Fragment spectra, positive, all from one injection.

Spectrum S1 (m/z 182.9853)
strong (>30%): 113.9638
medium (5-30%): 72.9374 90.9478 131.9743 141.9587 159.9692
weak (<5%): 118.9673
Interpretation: Reads as inorganic or metal-containing ion. Estimated probability 0.80. Retention time: 206 s.

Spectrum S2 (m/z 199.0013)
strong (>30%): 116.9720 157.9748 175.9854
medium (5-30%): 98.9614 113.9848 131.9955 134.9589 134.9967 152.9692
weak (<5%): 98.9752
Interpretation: Reads as metal adduct ion. Estimated probability 0.70. Retention time: 211 s.

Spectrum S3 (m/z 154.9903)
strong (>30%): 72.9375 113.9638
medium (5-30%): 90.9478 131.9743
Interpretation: Reads as inorganic or metal-containing ion. Estimated probability 0.80. Retention time: 208 s.

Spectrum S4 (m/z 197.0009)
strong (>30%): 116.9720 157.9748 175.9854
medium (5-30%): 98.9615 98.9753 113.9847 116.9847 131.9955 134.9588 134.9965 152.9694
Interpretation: Reads as inorganic or metal-containing ion. Estimated probability 0.80. Retention time: 218 s.

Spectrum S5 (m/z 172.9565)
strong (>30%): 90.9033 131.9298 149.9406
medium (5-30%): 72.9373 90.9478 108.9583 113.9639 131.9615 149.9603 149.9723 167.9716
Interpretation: Reads as inorganic or metal-containing ion. Estimated probability 0.80. Retention time: 205 s.

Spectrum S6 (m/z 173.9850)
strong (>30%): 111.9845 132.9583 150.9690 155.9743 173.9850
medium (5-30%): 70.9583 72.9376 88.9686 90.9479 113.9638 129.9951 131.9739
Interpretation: Reads as inorganic or metal-containing ion. Estimated probability 0.80. Retention time: 214 s.

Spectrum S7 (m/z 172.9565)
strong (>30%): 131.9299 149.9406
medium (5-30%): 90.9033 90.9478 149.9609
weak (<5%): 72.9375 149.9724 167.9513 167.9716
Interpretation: Reads as inorganic or metal-containing ion. Estimated probability 0.80. Retention time: 200 s.

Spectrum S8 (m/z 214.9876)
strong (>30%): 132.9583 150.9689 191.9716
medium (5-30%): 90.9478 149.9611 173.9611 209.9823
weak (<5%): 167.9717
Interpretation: Reads as inorganic or metal-containing ion. Estimated probability 0.80. Retention time: 214 s.

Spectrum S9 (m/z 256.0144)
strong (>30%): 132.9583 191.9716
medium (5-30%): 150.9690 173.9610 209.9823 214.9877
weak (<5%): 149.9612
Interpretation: Reads as inorganic or metal-containing ion. Estimated probability 0.80. Retention time: 215 s.

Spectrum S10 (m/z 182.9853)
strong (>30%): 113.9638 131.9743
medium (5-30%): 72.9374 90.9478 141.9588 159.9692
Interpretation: Reads as inorganic or metal-containing ion. Estimated probability 0.80. Retention time: 217 s.

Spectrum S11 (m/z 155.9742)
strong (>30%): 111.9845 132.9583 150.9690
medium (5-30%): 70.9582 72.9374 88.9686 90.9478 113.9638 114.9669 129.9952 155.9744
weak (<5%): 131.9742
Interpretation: Reads as inorganic or metal-containing ion. Estimated probability 0.80. Retention time: 211 s.

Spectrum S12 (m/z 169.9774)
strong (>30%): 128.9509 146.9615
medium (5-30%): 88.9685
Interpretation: Reads as inorganic or metal-containing ion. Estimated probability 0.80. Retention time: 212 s.

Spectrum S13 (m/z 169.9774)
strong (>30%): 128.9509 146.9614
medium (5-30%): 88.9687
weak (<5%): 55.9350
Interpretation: Reads as inorganic or metal-containing ion. Estimated probability 0.80. Retention time: 202 s.

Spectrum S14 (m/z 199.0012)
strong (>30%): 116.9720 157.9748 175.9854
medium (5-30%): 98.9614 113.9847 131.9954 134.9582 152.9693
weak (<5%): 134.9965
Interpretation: Reads as metal adduct ion. Estimated probability 0.70. Retention time: 206 s.

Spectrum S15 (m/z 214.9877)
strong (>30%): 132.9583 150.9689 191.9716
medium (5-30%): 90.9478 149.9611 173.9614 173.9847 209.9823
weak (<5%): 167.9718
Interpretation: Reads as inorganic or metal-containing ion. Estimated probability 0.80. Retention time: 204 s.

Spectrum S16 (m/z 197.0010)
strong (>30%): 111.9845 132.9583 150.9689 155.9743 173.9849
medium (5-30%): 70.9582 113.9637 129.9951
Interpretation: Reads as inorganic or metal-containing ion. Estimated probability 0.80. Retention time: 216 s.

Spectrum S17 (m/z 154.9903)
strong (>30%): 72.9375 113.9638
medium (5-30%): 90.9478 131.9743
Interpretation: Reads as inorganic or metal-containing ion. Estimated probability 0.80. Retention time: 219 s.

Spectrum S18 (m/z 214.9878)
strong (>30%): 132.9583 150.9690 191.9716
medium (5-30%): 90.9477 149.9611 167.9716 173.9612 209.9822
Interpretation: Reads as inorganic or metal-containing ion. Estimated probability 0.80. Retention time: 209 s.

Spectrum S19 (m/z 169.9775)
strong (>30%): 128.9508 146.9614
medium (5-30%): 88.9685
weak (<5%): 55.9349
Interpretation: Reads as inorganic or metal-containing ion. Estimated probability 0.80. Retention time: 207 s.

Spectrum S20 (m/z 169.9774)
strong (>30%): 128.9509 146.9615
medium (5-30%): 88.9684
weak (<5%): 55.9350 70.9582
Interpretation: Reads as inorganic or metal-containing ion. Estimated probability 0.80. Retention time: 217 s.

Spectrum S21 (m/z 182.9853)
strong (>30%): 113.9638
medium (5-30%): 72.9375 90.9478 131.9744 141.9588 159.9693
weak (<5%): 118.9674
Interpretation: Reads as inorganic or metal-containing ion. Estimated probability 0.80. Retention time: 212 s.

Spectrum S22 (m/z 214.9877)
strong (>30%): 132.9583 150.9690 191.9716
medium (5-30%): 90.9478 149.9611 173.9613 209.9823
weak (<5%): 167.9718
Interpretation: Reads as inorganic or metal-containing ion. Estimated probability 0.80. Retention time: 219 s.

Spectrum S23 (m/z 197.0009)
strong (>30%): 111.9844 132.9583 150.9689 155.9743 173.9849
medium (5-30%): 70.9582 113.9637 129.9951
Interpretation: Reads as inorganic or metal-containing ion. Estimated probability 0.80. Retention time: 204 s.

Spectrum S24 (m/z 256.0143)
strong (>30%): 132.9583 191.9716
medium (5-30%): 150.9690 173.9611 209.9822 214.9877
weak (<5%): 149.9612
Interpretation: Reads as inorganic or metal-containing ion. Estimated probability 0.80. Retention time: 205 s.

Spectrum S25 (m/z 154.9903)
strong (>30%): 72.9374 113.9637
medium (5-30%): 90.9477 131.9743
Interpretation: Reads as inorganic or metal-containing ion. Estimated probability 0.80. Retention time: 214 s.

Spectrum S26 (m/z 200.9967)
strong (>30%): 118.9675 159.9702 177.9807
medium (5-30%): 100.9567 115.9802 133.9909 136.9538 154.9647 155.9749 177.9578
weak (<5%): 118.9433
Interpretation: Reads as inorganic or metal-containing ion. Estimated probability 0.80. Retention time: 202 s.

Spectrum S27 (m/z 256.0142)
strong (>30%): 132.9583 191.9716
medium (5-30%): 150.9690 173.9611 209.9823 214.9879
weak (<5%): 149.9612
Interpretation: Reads as inorganic or metal-containing ion. Estimated probability 0.80. Retention time: 200 s.

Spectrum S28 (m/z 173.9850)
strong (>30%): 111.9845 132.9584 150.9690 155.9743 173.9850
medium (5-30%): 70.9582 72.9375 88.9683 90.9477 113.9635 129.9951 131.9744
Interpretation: Reads as inorganic or metal-containing ion. Estimated probability 0.80. Retention time: 209 s.

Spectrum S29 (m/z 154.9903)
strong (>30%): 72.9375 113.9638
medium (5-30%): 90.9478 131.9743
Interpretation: Reads as inorganic or metal-containing ion. Estimated probability 0.80. Retention time: 203 s.

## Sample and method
MS platform: Q Exactive
Sample: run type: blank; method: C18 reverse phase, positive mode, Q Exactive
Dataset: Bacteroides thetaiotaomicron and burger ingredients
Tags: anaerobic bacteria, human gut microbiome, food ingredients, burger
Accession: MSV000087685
